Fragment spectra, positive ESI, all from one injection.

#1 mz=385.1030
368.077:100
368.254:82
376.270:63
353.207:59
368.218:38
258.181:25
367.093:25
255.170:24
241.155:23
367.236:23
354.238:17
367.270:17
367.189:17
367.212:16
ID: Precursor loses NH3 to 368.077, H2O to 367.093. No confident formula. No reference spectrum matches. Elutes at 49.7 min.

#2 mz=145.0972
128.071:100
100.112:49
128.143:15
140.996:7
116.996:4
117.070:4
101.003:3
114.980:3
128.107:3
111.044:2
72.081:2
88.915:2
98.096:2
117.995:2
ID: Precursor loses NH3 to 128.071. Tentatively Adipamide, NC(=O)CCCCC(N)=O (C6H12N2O2, [M+H]+). Elutes at 49.7 min.
Candidates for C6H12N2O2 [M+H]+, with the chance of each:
Adipamide, NC(=O)CCCCC(N)=O (0.64)
not listed (0.36)

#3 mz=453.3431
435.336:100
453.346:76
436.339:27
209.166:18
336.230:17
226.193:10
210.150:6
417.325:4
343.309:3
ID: Tentatively O=C1CCCCC(=O)NCCCCCCNC(=O)CCCCC(=O)NCCCCCCN1 (C24H44N4O4, [M+H]+). Class: Lactams. Elutes at 49.8 min.
Candidates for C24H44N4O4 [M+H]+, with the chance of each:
O=C1CCCCC(=O)NCCCCCCNC(=O)CCCCC(=O)NCCCCCCN1 (0.65)
O=C1CCCCCNC(=O)CCCCCNC(=O)CCCCCNC(=O)CCCCCN1 (0.08)
not listed (0.27)

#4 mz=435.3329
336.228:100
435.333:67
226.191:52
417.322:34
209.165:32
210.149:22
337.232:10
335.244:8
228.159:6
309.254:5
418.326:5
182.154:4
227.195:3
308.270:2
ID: Precursor loses H2O to 417.322. Tentative composition C24H43N4O3+. May be an in-source fragment. Elutes at 49.9 min.

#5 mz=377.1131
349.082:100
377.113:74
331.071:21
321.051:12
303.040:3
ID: Precursor loses C2H4 to 349.082, C2H6O to 331.071, C4H8 to 321.051. Tentative formulas, best first: C21H17N2O5+ (95% of fragment height); C19H22O6P+ (95% of fragment height). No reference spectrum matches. Elutes at 50.0 min.

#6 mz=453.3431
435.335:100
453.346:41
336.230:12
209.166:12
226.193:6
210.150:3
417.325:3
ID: Precursor loses H2O to 435.335. Tentatively O=C1CCCCC(=O)NCCCCCCNC(=O)CCCCC(=O)NCCCCCCN1 (C24H44N4O4, [M+H]+). Class: Lactams. Elutes at 50.3 min.
Candidates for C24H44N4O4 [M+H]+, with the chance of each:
O=C1CCCCC(=O)NCCCCCCNC(=O)CCCCC(=O)NCCCCCCN1 (0.64)
O=C1CCCCCNC(=O)CCCCCNC(=O)CCCCCNC(=O)CCCCCN1 (0.08)
not listed (0.28)

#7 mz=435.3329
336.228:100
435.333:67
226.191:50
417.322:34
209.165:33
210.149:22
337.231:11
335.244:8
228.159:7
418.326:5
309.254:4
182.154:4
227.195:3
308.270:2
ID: Precursor loses H2O to 417.322. Tentative composition C24H43N4O3+. This ion alone may not settle the call. Elutes at 50.5 min.

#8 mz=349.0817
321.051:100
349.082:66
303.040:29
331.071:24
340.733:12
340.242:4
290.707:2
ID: Precursor loses H2O to 331.071, C2H4 to 321.051, C2H6O to 303.040. Tentative formulas, best first: C19H13N2O5+ (67% of fragment height); C17H18O6P+ (62% of fragment height). The first would be C19H12N2O5 as [M+H]+. Under C19H13N2O5+: main product ions: 331.071 C19H11N2O4+, 321.051 C17H9N2O5+. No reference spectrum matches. Elutes at 50.6 min.

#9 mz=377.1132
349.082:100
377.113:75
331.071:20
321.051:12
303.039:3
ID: Precursor loses C2H4 to 349.082, C2H6O to 331.071, C4H8 to 321.051. Tentative formulas, best first: C21H17N2O5+ (100% of fragment height). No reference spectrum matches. Elutes at 50.8 min.

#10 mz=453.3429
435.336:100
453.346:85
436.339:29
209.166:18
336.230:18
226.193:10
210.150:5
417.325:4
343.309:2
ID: Fragment formulas: 435.336 C24H43N4O3+, 210.150 C12H20NO2+, 209.166 C12H21N2O+. Tentatively O=C1CCCCC(=O)NCCCCCCNC(=O)CCCCC(=O)NCCCCCCN1 (C24H44N4O4, [M+H]+). Class: Lactams. Elutes at 50.9 min.
Candidates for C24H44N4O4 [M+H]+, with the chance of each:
O=C1CCCCC(=O)NCCCCCCNC(=O)CCCCC(=O)NCCCCCCN1 (0.65)
O=C1CCCCCNC(=O)CCCCCNC(=O)CCCCCNC(=O)CCCCCN1 (0.08)
not listed (0.27)

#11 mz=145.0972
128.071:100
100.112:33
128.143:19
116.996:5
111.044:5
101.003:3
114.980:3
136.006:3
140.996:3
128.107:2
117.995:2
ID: Precursor loses NH3 to 128.071. Tentatively Adipamide, NC(=O)CCCCC(N)=O (C6H12N2O2, [M+H]+). Elutes at 50.9 min.
Candidates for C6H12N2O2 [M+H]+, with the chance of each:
Adipamide, NC(=O)CCCCC(N)=O (0.65)
not listed (0.35)

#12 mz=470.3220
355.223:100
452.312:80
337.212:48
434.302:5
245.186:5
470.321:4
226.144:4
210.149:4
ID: Precursor loses H2O to 452.312. Main product ions: 452.312 C24H42N3O5+, 434.302 C24H40N3O4+, 355.223 C18H31N2O5+, 337.212 C18H29N2O4+, 245.186 C12H25N2O3+. Likely formula C24H43N3O6 ([M+H]+, ion C24H44N3O6+). Elutes at 50.9 min.

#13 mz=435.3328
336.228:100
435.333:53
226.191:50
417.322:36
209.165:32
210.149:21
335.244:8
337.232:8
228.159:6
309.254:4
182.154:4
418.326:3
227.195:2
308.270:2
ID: Precursor loses H2O to 417.322. Tentative composition C24H43N4O3+. This ion alone may not settle the call. Elutes at 51.1 min.

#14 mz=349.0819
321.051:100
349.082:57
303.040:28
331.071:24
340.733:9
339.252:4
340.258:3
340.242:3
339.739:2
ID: Precursor loses H2O to 331.071, C2H4 to 321.051, C2H6O to 303.040. Tentative formulas, best first: C19H13N2O5+ (57% of fragment height); C17H18O6P+ (53% of fragment height). The first would be C19H12N2O5 as [M+H]+. Under C19H13N2O5+: fragments: 331.071 C19H11N2O4+, 321.051 C17H9N2O5+. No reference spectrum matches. Elutes at 51.2 min.

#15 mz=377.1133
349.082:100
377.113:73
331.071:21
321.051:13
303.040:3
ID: Precursor loses C2H4 to 349.082, C2H6O to 331.071, C4H8 to 321.051. Tentative formulas, best first: C21H17N2O5+ (95% of fragment height). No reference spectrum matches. Elutes at 51.3 min.

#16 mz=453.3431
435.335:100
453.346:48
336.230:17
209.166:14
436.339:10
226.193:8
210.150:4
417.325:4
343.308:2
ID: Fragment formulas: 435.335 C24H43N4O3+, 209.166 C12H21N2O+. Tentatively O=C1CCCCC(=O)NCCCCCCNC(=O)CCCCC(=O)NCCCCCCN1 (C24H44N4O4, [M+H]+). Class: Lactams. Elutes at 51.4 min.
Candidates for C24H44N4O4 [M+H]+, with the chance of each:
O=C1CCCCC(=O)NCCCCCCNC(=O)CCCCC(=O)NCCCCCCN1 (0.65)
O=C1CCCCCNC(=O)CCCCCNC(=O)CCCCCNC(=O)CCCCCN1 (0.08)
not listed (0.27)

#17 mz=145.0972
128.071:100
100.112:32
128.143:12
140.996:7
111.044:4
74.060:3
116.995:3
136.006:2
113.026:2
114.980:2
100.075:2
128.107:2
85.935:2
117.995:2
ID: Precursor loses NH3 to 128.071. Tentatively Adipamide, NC(=O)CCCCC(N)=O (C6H12N2O2, [M+H]+). Elutes at 51.5 min.
Candidates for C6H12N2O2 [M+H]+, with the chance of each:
Adipamide, NC(=O)CCCCC(N)=O (0.64)
not listed (0.36)

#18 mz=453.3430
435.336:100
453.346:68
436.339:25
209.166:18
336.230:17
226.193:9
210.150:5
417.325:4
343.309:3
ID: Main product ions: 435.336 C24H43N4O3+, 210.150 C12H20NO2+, 209.166 C12H21N2O+. Tentatively O=C1CCCCC(=O)NCCCCCCNC(=O)CCCCC(=O)NCCCCCCN1 (C24H44N4O4, [M+H]+). Class: Lactams. Elutes at 52.0 min.
Candidates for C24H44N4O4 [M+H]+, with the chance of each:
O=C1CCCCC(=O)NCCCCCCNC(=O)CCCCC(=O)NCCCCCCN1 (0.65)
O=C1CCCCCNC(=O)CCCCCNC(=O)CCCCCNC(=O)CCCCCN1 (0.08)
not listed (0.27)

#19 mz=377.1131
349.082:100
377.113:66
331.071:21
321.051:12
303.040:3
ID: Precursor loses C2H4 to 349.082, C2H6O to 331.071, C4H8 to 321.051. Tentative composition C21H17N2O5+. This ion alone may not settle the call. Elutes at 52.1 min.

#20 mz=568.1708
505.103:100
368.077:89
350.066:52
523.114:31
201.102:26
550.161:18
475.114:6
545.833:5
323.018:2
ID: Precursor loses H2O to 550.161, C2H7N to 523.114. Tentative formulas, best first: C31H26N3O8+ (87% of fragment height). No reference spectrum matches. Elutes at 52.1 min.

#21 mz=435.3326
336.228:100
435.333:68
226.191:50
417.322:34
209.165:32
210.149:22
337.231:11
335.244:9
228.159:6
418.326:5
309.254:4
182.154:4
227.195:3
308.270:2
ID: Precursor loses H2O to 417.322. Tentative composition C24H43N4O3+. This ion alone may not settle the call. Elutes at 52.2 min.

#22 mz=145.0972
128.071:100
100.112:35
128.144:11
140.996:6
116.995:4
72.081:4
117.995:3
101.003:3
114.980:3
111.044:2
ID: Precursor loses NH3 to 128.071. Tentatively Adipamide, NC(=O)CCCCC(N)=O (C6H12N2O2, [M+H]+). Elutes at 52.2 min.
Candidates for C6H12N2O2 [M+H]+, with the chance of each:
Adipamide, NC(=O)CCCCC(N)=O (0.65)
not listed (0.35)

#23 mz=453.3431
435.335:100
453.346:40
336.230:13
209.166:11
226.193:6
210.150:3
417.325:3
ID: Precursor loses H2O to 435.335. Peaks explained: 435.335 C24H43N4O3+, 209.166 C12H21N2O+. Tentatively O=C1CCCCC(=O)NCCCCCCNC(=O)CCCCC(=O)NCCCCCCN1 (C24H44N4O4, [M+H]+). Class: Lactams. Elutes at 52.5 min.
Candidates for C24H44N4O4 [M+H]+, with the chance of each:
O=C1CCCCC(=O)NCCCCCCNC(=O)CCCCC(=O)NCCCCCCN1 (0.64)
O=C1CCCCCNC(=O)CCCCCNC(=O)CCCCCNC(=O)CCCCCN1 (0.08)
not listed (0.28)

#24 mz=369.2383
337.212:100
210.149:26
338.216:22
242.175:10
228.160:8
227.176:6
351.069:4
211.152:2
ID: Precursor loses CH4O to 337.212. Fragments: 337.212 C18H29N2O4+, 242.175 C13H24NO3+, 228.160 C12H22NO3+, 210.149 C12H20NO2+. Likely formula C19H32N2O5 ([M+H]+, ion C19H33N2O5+). Elutes at 52.7 min.

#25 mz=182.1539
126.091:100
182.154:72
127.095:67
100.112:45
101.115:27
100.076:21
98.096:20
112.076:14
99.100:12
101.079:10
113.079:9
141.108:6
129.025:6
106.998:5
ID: Precursor loses C4H8 to 126.091. Main product ions: 126.091 C7H12NO+, 100.112 C6H14N+, 100.076 C5H10NO+. Likely formula C11H19NO ([M+H]+, ion C11H20NO+). Elutes at 52.8 min.

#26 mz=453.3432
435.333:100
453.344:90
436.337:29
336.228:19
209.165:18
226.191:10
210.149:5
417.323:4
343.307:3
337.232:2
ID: Precursor loses H2O to 435.333. Fragments: 435.333 C24H43N4O3+, 417.323 C24H41N4O2+, 336.228 C18H30N3O3+, 226.191 C12H24N3O+, 210.149 C12H20NO2+, 209.165 C12H21N2O+. Tentatively O=C1CCCCC(=O)NCCCCCCNC(=O)CCCCC(=O)NCCCCCCN1 (C24H44N4O4, [M+H]+). Class: Lactams. Elutes at 53.1 min.
Candidates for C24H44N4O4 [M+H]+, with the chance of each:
O=C1CCCCC(=O)NCCCCCCNC(=O)CCCCC(=O)NCCCCCCN1 (0.65)
O=C1CCCCCNC(=O)CCCCCNC(=O)CCCCCNC(=O)CCCCCN1 (0.08)
not listed (0.27)

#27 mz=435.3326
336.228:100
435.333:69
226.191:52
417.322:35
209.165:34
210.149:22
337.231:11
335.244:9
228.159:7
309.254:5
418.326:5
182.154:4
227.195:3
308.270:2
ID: Precursor loses H2O to 417.322. Tentative composition C24H43N4O3+. May be an in-source fragment. Elutes at 53.3 min.

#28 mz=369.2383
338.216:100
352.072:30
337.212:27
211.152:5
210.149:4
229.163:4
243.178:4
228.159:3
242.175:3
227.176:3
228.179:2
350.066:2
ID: Precursor loses CH4O to 337.212. Fragment formulas: 337.212 C18H29N2O4+, 210.149 C12H20NO2+. Likely formula C19H32N2O5 ([M+H]+, ion C19H33N2O5+). Some main peaks are unassigned, so the spectrum may be mixed. Elutes at 53.3 min.

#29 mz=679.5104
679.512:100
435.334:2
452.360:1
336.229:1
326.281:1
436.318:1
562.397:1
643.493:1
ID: Precursor loses 2 H2O to 643.493. Peaks explained: 562.397 C30H52N5O5+, 452.360 C24H46N5O3+, 436.318 C24H42N3O4+, 435.334 C24H43N4O3+, 336.229 C18H30N3O3+, 326.281 C18H36N3O2+. Tentative composition C36H67N6O6+. Elutes at 53.5 min.
Candidates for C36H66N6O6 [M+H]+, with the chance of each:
O=C1CCCCC(=O)NCCCCCCNC(=O)CCCCC(=O)NCCCCCCNC(=O)CCCCC(=O)NCCCCCCN1 (0.09)
O=C1CCCCCNC(=O)CCCCCNC(=O)CCCCCNC(=O)CCCCCNC(=O)CCCCCNC(=O)CCCCCN1 (0.09)
not listed (0.82)

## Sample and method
Source given for the study: environmental samples
Acquired on: LTQ Orbitrap Velos Pro
Treatment: DBNPA biocide
Setting: Laurel stream
Time: day 0
Microcosm type: abiotic
Health: hydraulic fracturing impacted
Material: stream water
Project: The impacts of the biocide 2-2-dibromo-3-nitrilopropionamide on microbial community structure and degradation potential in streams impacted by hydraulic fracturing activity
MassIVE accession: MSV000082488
